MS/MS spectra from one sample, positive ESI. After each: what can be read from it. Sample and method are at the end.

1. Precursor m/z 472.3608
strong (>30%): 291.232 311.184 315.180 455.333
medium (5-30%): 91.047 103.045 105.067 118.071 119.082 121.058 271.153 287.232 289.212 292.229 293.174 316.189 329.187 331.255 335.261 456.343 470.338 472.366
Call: Mass differences fit NH3 to 455.333. Ion formula probably C26H50NO6+. A better scan would help confirm this. Much of the strong signal is not assigned to this ion. Elutes at 26.6 min.

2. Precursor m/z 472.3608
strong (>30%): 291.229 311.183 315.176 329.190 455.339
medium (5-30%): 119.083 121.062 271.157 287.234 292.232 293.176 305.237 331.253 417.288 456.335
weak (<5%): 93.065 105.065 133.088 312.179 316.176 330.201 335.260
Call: Ion formula probably C26H50NO6+. A better scan would help confirm this. Much of the strong signal is not assigned to this ion. Elutes at 26.6 min.

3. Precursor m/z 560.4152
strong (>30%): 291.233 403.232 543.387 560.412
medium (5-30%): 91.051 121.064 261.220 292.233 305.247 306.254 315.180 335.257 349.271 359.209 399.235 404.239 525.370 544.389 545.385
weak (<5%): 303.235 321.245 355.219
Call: Mass differences fit NH3 to 543.387. Ion formula probably C30H58NO8+. A better scan would help confirm this. Elutes at 26.6 min.

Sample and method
Listed for the study as a whole: Salinispora, Pseudomonas stutzeri, Pseudomonas plecoglossicida, Bacillus velezensis
Instrument: micrOTOF-Q II
Preparation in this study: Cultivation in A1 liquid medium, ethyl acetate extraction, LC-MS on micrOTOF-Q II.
Sample metadata: material: culture extract; extract: ethyl acetate; medium: A1 liquid medium
Project: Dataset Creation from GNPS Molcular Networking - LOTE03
